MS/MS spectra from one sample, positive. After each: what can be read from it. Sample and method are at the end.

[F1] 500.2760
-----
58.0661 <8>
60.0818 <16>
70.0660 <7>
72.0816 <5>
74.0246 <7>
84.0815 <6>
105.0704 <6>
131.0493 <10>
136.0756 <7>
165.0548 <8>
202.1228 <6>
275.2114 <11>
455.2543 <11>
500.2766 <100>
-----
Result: Neutral losses: CH3NO to 455.2543. Small ions: 136.0756 C8H10NO+, 105.0704 C8H9+. Commonly read as 136.0756 (tyrosine immonium), though other structures fit. CE 27.5.

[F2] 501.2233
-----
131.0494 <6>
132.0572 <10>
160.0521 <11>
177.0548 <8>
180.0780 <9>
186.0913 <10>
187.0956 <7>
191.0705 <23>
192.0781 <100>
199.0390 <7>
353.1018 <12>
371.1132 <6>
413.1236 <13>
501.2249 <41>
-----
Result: Candidate ion formulas, none certain: C26H33N2O8+, score 0.87. Assuming C26H33N2O8+: fragments: 413.1236 C22H21O8+, 371.1132 C20H19O7+, 353.1018 C20H17O6+, 199.0390 C12H7O3+, 191.0705 C11H11O3+, 186.0913 C12H12NO+, 177.0548 C10H9O3+, 131.0494 C9H7O+. CE 27.5.

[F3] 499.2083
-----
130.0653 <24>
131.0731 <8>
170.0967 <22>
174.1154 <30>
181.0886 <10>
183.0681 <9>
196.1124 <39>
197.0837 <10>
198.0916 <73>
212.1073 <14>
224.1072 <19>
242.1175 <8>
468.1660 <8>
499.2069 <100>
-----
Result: Neutral losses: CH5N to 468.1660. Small ions: 170.0967 C12H12N+, 130.0653 C9H8N+. Commonly read as 130.0653 (indole methylene), though other structures fit. Candidate ion formulas, none certain: C26H31N2O8+, score 0.50; C27H35N2O3S2+, score 0.22. CE 27.5.

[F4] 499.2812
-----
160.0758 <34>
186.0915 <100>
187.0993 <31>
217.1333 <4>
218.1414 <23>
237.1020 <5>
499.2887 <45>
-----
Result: Best ion formula, uncertain: C28H39N2O6+. Estimated probability 0.52. CE 27.5.
Structure candidates for C28H38N2O6 [M+H]+, most likely first: COC(=O)C1C2CC3c4[nH]c5cc(OC)ccc5c4CCN3CC2CC(OC2CCCCO2)C1OC (0.18) | other (0.82)
Peak assignments: 160.0758 = C10H10NO+ | 186.0915 = C12H12NO+ | 187.0993 = C12H13NO+• | 217.1333 = C13H17N2O+ | 218.1414 = C13H18N2O+• | 237.1020 = C15H13N2O+

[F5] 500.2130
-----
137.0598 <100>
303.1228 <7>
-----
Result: Tentatively COc1cc(C(CO)C(O)c2ccc(OC3OC(CO)C(O)C(O)C3O)c(OC)c2)ccc1O or a related isomer (C23H30O11, [M+NH4]+). Estimated probability 0.50. CE 27.5.
Structure candidates for C23H30O11 [M+NH4]+, most likely first: Hovetrichoside A, COc1cc(C(CO)C(OC2OC(CO)C(O)C(O)C2O)c2ccc(O)c(OC)c2)ccc1O (0.12) | COc1cc(C(CO)C(O)c2ccc(OC3OC(CO)C(O)C(O)C3O)c(OC)c2)ccc1O (0.11) | other (0.77)
Peak assignments: 137.0598 = C8H9O2+ | 303.1228 = C17H19O5+

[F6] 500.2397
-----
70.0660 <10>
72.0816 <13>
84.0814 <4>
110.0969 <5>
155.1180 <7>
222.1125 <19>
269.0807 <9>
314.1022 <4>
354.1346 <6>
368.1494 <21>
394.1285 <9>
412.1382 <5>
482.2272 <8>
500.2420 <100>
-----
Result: Best ion formula, uncertain: C26H34N3O7+. Estimated probability 0.65. CE 27.5.
Peak assignments: 70.0660 = C4H8N+ | 72.0816 = C4H10N+ | 84.0814 = C5H10N+ | 110.0969 = C7H12N+ | 155.1180 = C8H15N2O+ | 222.1125 = C12H16NO3+ | 269.0807 = C16H13O4+ | 314.1022 = C17H16NO5+ | 354.1346 = C20H20NO5+ | 368.1494 = C21H22NO5+ | 500.2420 = precursor

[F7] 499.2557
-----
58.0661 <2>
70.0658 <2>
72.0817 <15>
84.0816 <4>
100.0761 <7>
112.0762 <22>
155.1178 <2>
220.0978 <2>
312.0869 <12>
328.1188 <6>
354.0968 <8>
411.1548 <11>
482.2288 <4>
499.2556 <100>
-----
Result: Likely formula C26H34N4O6 ([M+H]+, ion C26H35N4O6+). Estimated probability 0.87. CE 27.5.
Peak assignments: 58.0661 = C3H8N+ | 70.0658 = C4H8N+ | 72.0817 = C4H10N+ | 84.0816 = C5H10N+ | 100.0761 = C5H10NO+ | 112.0762 = C6H10NO+ | 155.1178 = C8H15N2O+ | 220.0978 = C12H14NO3+ | 312.0869 = C17H14NO5+ | 328.1188 = C18H18NO5+ | 411.1548 = C22H23N2O6+ | 482.2288 = C26H32N3O6+ | 499.2556 = precursor

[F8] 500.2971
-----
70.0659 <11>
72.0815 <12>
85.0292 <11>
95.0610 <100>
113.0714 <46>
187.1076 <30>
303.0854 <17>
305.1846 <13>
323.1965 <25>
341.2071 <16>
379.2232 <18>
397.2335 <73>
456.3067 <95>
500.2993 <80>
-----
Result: Best ion formula, uncertain: C24H42N3O8+. Estimated probability 0.65. CE 27.5.
Peak assignments: 70.0659 = C4H8N+ | 72.0815 = C4H10N+ | 85.0292 = C4H5O2+ | 95.0610 = C5H7N2+ | 113.0714 = C5H9N2O+ | 187.1076 = C8H15N2O3+ | 323.1965 = C17H27N2O4+ | 341.2071 = C17H29N2O5+ | 379.2232 = C20H31N2O5+ | 397.2335 = C20H33N2O6+ | 456.3067 = C23H42N3O6+ | 500.2993 = precursor

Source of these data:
Species named by the depositors: Selaginella moellendorffii
MS platform: Q Exactive
Study: Reference metabolome of Selaginella moellendorffii, several tissues, redundant spectra removed
